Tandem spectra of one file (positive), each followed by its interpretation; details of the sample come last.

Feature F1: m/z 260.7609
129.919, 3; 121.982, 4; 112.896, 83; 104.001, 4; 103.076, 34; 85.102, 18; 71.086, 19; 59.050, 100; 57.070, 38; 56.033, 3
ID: No formula scored well. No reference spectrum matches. The spectrum may be mixed. Retention time: 304 s. Energy setting: 35.

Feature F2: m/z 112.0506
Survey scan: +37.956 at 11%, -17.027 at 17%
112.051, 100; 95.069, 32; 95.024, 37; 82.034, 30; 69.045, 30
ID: C4H6N3O+; most likely C4H5N3O as [M+H]+. No structure assigned. Retention time: 304 s. Energy setting: 35.
Structure candidates for C4H5N3O [M+H]+, most likely first: 37% Cytosine, N=c1ccnc(O)[nH]1; 7% Imexon, NC1=NC(=O)N2CC12; 5% 3H-pyrazole-4-carboxamide, NC(=O)C1=CN=NC1; 51% not listed
Peak assignments: 69.045 = C3H5N2+ loss of HNCO; 95.024 = C4H3N2O+ loss of NH3; 112.051 = precursor

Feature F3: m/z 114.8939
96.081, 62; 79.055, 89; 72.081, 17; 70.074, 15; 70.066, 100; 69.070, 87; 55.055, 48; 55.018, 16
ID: No formula scored well. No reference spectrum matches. Retention time: 304 s. Energy setting: 35.

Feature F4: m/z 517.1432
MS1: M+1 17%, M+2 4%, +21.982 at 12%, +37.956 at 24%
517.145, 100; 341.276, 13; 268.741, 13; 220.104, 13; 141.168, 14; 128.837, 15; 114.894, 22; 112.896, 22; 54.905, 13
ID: Ion formula probably C19H30KN2O12+. Another ion of the same compound would help confirm this. Retention time: 304 s. Energy setting: 35.

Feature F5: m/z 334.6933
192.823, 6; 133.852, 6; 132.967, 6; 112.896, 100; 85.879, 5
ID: Likely inorganic or metal-containing ion. Retention time: 305 s. Energy setting: 35.

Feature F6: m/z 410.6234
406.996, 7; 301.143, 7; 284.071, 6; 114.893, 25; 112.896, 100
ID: Likely inorganic or metal-containing ion. Retention time: 305 s. Energy setting: 35.

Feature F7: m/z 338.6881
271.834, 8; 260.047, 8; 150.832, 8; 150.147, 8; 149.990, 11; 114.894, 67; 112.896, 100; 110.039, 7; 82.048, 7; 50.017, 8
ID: Likely inorganic or metal-containing ion. Retention time: 305 s. Energy setting: 35.

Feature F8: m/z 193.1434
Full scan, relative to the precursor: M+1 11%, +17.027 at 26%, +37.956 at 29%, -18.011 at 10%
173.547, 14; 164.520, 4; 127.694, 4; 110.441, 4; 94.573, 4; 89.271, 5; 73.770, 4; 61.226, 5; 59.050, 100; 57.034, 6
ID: The ion is C9H21O4+. Retention time: 307 s. Energy setting: 35.
Structure candidates for C9H20O4 [M+H]+, most likely first: 30% 2-[2-(2-hydroxypropoxy)propoxy]propan-1-ol, CC(O)COC(C)COC(C)CO; 3% CC(CO)OCCCOCCCO (in silico); 67% not listed
Peak assignments: 57.034 = C3H5O+; 59.050 = C3H7O+

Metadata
Organism: Vibrio cholerae
Instrument: Thermo Fusion Orbitrap
Strain: N16961 background
Method: hilic pos
Material: bacterial cells
Run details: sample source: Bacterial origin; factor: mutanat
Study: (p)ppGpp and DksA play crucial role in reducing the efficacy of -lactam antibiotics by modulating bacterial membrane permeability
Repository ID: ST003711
